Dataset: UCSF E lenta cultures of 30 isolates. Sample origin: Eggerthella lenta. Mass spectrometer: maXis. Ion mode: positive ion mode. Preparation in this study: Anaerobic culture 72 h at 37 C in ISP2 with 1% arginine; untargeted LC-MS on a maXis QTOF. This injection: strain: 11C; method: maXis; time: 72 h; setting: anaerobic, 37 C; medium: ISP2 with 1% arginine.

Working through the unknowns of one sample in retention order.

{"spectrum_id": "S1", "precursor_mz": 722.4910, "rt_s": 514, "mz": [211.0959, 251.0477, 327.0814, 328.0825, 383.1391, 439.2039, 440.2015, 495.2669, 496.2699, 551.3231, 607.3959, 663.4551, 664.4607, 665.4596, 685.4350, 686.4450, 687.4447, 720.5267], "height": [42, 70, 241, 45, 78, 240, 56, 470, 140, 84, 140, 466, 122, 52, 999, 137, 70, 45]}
Ion formula probably C44H69NO5P+.

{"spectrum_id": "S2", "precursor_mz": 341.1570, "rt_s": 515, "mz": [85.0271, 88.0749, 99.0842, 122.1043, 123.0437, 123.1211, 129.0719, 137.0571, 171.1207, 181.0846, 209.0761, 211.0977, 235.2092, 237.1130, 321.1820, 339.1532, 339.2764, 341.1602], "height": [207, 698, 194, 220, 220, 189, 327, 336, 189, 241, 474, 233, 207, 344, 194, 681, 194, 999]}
Small ions: 88.0749 C4H10NO+. Formula: undetermined. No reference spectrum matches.

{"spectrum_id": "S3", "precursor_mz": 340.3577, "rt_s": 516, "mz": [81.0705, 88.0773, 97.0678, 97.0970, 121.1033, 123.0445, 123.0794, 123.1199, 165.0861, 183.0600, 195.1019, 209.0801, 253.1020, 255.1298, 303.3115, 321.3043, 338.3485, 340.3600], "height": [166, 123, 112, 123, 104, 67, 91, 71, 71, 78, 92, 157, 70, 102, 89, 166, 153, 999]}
Small ions: 123.0445 C7H7O2+, 81.0705 C6H9+. Formula: undetermined. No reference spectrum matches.

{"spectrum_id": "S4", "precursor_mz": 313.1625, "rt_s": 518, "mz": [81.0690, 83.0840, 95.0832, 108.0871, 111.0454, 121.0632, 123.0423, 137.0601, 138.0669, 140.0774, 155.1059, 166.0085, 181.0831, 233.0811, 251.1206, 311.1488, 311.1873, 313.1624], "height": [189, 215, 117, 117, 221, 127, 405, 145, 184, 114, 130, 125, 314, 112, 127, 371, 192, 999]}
Formula: undetermined. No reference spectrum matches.

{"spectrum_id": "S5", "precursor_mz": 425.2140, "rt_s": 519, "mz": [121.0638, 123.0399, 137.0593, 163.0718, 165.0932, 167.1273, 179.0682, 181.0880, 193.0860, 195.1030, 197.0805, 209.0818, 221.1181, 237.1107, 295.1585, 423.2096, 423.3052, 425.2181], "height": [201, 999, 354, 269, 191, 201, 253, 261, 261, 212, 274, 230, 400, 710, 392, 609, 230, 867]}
Ion formula probably C20H34NaO8+. The call may need more than this one scan.

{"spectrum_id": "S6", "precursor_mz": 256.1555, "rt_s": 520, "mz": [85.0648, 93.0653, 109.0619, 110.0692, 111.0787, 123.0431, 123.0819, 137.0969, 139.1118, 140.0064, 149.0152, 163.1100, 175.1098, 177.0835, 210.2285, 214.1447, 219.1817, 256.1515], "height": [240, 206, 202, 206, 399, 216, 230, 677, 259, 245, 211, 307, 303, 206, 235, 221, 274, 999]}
Mass differences fit C2H2O to 214.1447. Small ions: 137.0969 C9H13O+. Formula: undetermined. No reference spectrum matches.

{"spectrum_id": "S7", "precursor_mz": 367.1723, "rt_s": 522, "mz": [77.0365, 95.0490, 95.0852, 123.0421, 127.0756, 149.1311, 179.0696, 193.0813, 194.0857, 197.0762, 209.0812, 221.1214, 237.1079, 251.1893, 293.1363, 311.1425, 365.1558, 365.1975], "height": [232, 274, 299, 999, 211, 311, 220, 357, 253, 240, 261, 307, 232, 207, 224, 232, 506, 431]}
Small ions: 95.0852 C7H11+. Formula: undetermined. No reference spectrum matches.

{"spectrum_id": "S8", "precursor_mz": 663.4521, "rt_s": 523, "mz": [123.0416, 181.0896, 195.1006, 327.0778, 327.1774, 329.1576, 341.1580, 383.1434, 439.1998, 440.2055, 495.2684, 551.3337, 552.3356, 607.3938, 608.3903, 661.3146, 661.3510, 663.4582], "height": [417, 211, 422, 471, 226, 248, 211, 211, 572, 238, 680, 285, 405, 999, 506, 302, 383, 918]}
Ion formula probably C42H64O4P+. This scan alone may not settle the call.

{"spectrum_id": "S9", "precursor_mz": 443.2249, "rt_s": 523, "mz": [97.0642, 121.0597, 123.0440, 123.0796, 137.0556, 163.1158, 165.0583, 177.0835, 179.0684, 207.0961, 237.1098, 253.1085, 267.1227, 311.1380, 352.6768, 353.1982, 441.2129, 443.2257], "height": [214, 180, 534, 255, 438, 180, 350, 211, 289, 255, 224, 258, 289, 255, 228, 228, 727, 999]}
Formula: undetermined. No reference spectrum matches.

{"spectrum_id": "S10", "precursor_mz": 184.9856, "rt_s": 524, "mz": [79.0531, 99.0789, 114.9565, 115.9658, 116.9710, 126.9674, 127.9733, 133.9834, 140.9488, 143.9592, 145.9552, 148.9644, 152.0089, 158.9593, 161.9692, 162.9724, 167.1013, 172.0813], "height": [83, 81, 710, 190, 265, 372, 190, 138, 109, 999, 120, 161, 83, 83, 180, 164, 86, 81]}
Reads as inorganic or metal-containing ion. Estimated probability 0.80.

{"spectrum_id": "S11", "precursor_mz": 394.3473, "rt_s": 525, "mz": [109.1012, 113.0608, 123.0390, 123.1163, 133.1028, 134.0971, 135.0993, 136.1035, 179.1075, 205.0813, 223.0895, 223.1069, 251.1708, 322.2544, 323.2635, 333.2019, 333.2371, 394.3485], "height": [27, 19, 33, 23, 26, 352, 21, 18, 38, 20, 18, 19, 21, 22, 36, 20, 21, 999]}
[M+H]+ of C28H43N, probably DODPA, CC(C)(C)CC(C)(C)c1ccc(Nc2ccc(C(C)(C)CC(C)(C)C)cc2)cc1. Likely class: Benzene and substituted derivatives. Estimated probability 0.79.
Annotated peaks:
- 394.3485 C28H44N+ precursor
- 322.2544 C23H32N+ (*C(C)(C)c1ccc(Nc2ccc(C(C)(C)CC(C)(C)C)cc2)cc1)
- 134.0971 C9H12N+
- 123.1163 C9H15+
- 109.1012 C8H13+
Ranked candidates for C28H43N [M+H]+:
- DODPA, CC(C)(C)CC(C)(C)c1ccc(Nc2ccc(C(C)(C)CC(C)(C)C)cc2)cc1, p=0.79
- not listed, p=0.21

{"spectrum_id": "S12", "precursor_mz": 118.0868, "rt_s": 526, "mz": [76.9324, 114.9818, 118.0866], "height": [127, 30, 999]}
The ion is C5H12NO2+. This scan alone may not settle the call.

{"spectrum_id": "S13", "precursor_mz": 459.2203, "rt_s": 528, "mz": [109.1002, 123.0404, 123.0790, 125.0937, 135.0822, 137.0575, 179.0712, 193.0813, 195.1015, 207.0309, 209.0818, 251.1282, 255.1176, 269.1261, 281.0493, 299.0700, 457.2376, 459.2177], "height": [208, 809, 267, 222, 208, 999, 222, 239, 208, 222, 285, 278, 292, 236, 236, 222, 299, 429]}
Formula: undetermined. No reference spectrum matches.

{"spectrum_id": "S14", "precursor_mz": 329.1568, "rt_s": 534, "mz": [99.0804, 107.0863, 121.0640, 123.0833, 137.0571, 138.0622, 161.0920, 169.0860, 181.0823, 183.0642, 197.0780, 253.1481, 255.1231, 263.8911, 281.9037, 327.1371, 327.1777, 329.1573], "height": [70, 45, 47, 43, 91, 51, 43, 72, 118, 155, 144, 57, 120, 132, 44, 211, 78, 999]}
Ion formula probably C14H26NaO7+. This ion alone may not settle the call.

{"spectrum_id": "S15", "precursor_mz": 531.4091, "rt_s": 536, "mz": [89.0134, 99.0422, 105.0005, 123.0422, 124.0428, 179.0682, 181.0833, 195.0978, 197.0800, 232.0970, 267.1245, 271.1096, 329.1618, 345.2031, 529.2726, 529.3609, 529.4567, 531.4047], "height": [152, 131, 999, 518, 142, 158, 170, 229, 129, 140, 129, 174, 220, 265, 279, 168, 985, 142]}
The ion is C30H59O5S+. This scan alone may not settle the call. Much of the strong signal is not assigned to this ion.
